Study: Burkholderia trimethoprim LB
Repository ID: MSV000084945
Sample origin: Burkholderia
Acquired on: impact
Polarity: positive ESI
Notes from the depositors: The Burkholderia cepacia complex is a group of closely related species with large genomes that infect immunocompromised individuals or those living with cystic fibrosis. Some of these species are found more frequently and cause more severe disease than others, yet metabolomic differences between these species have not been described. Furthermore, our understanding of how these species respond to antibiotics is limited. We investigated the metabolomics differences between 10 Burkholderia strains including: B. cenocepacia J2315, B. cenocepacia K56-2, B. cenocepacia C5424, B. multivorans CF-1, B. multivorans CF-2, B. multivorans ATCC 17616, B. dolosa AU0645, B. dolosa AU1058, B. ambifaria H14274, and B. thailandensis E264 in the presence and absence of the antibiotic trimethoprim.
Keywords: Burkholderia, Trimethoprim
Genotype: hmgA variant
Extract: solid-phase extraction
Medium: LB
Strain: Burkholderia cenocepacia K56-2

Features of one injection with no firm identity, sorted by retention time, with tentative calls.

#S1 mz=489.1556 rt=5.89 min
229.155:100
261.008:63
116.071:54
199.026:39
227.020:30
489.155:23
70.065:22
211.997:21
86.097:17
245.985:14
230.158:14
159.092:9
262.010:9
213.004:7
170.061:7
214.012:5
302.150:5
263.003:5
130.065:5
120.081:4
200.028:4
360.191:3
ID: Fragments with one fitting formula: 116.071 C5H10NO2+, 86.097 C5H12N+, 70.065 C4H8N+.

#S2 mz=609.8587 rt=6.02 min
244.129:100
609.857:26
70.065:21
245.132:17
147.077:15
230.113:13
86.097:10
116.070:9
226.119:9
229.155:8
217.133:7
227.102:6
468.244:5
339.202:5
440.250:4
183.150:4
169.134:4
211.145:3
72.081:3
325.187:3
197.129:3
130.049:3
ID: Fragments with one fitting formula: 147.077 C5H11N2O3+, 116.070 C5H10NO2+, 86.097 C5H12N+, 70.065 C4H8N+.

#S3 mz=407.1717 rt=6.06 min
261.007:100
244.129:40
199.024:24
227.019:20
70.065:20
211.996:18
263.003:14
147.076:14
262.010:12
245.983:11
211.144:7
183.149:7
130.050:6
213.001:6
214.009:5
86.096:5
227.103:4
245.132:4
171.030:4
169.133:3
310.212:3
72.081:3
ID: Fragments with one fitting formula: 147.076 C5H11N2O3+, 130.050 C5H8NO3+, 70.065 C4H8N+.

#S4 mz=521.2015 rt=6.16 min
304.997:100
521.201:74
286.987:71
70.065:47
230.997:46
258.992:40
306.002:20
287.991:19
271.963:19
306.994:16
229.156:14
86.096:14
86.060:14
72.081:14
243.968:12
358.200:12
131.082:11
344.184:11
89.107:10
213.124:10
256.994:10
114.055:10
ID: Fragments with one fitting formula: 114.055 C5H8NO2+, 89.107 C4H13N2+, 86.096 C5H12N+, 86.060 C4H8NO+, 72.081 C4H10N+, 70.065 C4H8N+.

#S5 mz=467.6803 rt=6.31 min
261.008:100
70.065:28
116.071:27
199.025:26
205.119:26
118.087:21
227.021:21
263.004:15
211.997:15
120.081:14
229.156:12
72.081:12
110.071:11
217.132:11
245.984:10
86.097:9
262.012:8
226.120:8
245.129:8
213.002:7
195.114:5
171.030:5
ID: Fragments with one fitting formula: 120.081 C8H10N+, 116.071 C5H10NO2+, 110.071 C5H8N3+, 86.097 C5H12N+, 72.081 C4H10N+, 70.065 C4H8N+.

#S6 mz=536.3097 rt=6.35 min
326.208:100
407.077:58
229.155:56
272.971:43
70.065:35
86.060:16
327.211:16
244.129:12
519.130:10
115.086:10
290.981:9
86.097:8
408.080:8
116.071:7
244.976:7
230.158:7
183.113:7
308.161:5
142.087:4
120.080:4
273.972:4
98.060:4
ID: Likely formula C26H41N5O7 ([M+H]+, ion C26H42N5O7+). Class: Polypeptides. A better scan would help confirm this. Confidence 0.91.
Structure candidates for C26H41N5O7 [M+H]+, most likely first: CC(C)CC(NC(=O)C1CCCN1C(=O)C1CCCN1C(=O)C(NC(=O)C1CCC(=O)N1)C(C)C)C(=O)O (in silico) (0.07); CCC(C)C(NC(=O)C1CCCN1C(=O)C1CCCN1C(=O)C(NC(=O)C1CCC(=O)N1)C(C)C)C(=O)O (in silico) (0.04); other (0.89)
Fragment ions: 70.065: C4H8N+; 86.060: C4H8NO+; 86.097: C5H12N+; 115.086: C5H11N2O+; 116.071: C5H10NO2+; 120.080: C8H10N+; 183.113: C9H15N2O2+; 229.155: C11H21N2O3+; 244.129: C10H18N3O4+; 308.161: C15H22N3O4+; 326.208: C16H28N3O4+

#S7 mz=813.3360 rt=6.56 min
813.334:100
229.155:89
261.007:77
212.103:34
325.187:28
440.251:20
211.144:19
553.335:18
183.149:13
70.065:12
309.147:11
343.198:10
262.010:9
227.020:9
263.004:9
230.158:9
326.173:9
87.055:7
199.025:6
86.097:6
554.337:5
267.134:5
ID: Fragments with one fitting formula: 87.055 C3H7N2O+, 86.097 C5H12N+, 70.065 C4H8N+.

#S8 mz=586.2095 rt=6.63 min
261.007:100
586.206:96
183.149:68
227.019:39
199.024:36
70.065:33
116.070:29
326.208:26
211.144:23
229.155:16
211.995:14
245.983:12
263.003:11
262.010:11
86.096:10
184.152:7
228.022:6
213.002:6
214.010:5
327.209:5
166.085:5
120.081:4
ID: Fragments with one fitting formula: 116.070 C5H10NO2+, 86.096 C5H12N+, 70.065 C4H8N+.

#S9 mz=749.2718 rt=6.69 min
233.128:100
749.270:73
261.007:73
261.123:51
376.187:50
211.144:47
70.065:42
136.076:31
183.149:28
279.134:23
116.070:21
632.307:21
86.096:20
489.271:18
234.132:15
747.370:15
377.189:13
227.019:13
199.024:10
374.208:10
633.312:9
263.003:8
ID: Fragments with one fitting formula: 136.076 C8H10NO+, 116.070 C5H10NO2+, 86.096 C5H12N+, 70.065 C4H8N+.

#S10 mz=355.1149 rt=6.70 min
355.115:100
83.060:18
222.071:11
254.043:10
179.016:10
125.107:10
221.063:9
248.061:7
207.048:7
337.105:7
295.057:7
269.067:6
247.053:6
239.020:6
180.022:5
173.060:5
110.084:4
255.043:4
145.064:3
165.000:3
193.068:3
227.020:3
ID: Probably not a sample metabolite as such: calcium adduct ion, CaC18H23N2OS+. Confidence 0.67.

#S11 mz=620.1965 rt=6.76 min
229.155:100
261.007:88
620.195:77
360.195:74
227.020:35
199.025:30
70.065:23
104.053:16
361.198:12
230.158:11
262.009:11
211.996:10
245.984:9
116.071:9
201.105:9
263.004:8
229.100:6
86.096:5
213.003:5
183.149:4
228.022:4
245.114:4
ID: Fragments with one fitting formula: 116.071 C5H10NO2+, 86.096 C5H12N+, 70.065 C4H8N+.

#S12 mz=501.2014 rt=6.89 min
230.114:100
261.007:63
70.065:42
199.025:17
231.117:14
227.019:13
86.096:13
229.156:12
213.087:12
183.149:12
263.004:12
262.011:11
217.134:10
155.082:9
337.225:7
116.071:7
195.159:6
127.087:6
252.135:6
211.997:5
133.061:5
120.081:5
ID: Fragments with one fitting formula: 155.082 C7H11N2O2+, 116.071 C5H10NO2+, 86.096 C5H12N+, 70.065 C4H8N+.

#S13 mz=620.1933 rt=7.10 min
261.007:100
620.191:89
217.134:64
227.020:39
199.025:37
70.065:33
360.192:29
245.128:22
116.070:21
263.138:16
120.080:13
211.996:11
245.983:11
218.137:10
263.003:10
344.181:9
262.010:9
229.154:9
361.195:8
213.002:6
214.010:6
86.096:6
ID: Fragments with one fitting formula: 120.080 C8H10N+, 116.070 C5H10NO2+, 86.096 C5H12N+, 70.065 C4H8N+.

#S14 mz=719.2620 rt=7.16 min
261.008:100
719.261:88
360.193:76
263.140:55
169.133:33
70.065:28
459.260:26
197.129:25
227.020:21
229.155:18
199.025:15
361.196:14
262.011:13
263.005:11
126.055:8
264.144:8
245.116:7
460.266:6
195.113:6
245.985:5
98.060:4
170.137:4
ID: Fragments with one fitting formula: 169.133 C9H17N2O+, 126.055 C6H8NO2+, 70.065 C4H8N+.

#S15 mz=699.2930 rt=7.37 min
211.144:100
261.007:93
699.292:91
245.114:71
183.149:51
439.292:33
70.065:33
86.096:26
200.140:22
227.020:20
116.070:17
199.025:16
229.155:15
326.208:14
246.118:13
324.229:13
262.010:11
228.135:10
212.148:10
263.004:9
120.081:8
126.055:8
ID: Fragments with one fitting formula: 126.055 C6H8NO2+, 120.081 C8H10N+, 116.070 C5H10NO2+, 86.096 C5H12N+, 70.065 C4H8N+.
